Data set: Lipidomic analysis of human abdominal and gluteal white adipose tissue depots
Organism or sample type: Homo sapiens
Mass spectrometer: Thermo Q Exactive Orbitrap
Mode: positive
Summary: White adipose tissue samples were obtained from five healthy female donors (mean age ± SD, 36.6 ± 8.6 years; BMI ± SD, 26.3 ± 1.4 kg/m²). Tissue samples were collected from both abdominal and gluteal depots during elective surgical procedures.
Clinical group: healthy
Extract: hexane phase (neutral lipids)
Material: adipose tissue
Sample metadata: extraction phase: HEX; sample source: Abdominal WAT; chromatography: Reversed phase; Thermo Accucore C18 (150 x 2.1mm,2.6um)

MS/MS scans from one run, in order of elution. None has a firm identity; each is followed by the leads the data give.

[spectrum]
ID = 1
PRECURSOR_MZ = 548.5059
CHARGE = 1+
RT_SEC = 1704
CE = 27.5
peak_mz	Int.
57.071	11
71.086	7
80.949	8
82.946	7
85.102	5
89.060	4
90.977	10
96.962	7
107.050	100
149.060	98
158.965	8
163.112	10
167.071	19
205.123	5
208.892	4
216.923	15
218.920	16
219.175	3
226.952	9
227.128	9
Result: [M+NH4]+ of C35H62O3; probably Irganox 1076, CCCCCCCCCCCCCCCCCCOC(=O)CCc1cc(C(C)(C)C)c(O)c(C(C)(C)C)c1 or a near isomer. Confidence 0.82.
Assigned peaks: m/z 205.123 C13H17O2+; m/z 167.071 C9H11O3+; m/z 163.112 C11H15O+; m/z 149.060 C9H9O2+; m/z 107.050 C7H7O+; m/z 85.102 C6H13+; m/z 71.086 C5H11+; m/z 57.071 C4H9+
Ranked candidates for C35H62O3 [M+NH4]+: Irganox 1076, CCCCCCCCCCCCCCCCCCOC(=O)CCc1cc(C(C)(C)C)c(O)c(C(C)(C)C)c1: 0.82; not listed: 0.18

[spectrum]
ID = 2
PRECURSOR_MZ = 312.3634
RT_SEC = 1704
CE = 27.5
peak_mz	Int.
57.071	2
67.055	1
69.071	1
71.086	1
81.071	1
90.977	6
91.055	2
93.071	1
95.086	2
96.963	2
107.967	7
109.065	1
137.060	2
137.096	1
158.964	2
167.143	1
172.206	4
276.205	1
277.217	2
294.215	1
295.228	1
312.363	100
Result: Best ion formula, uncertain: C21H46N+. The call may need more than this one scan. The spectrum may be mixed.

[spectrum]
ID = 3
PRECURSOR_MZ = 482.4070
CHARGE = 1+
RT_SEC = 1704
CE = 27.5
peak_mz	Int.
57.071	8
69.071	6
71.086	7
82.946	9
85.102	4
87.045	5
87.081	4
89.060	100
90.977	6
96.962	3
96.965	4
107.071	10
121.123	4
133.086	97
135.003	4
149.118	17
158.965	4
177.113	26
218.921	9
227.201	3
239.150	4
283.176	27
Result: C25H56NO7+; most likely C25H52O7 as [M+NH4]+. No structure assigned. Confidence 0.88.
Assigned peaks: m/z 283.176 C12H27O7+; m/z 107.071 C4H11O3+; m/z 87.081 C5H11O+; m/z 87.045 C4H7O2+; m/z 71.086 C5H11+; m/z 69.071 C5H9+; m/z 57.071 C4H9+
Ranked candidates for C25H52O7 [M+NH4]+: CCCCCCCCCCCCCOCCOCCOCCOCCOCCOCCO: 0.24; CCCCCCCCCCCC(C)OCCOCCOCCOCCOCCOCCO (in silico): 0.08; not listed: 0.68
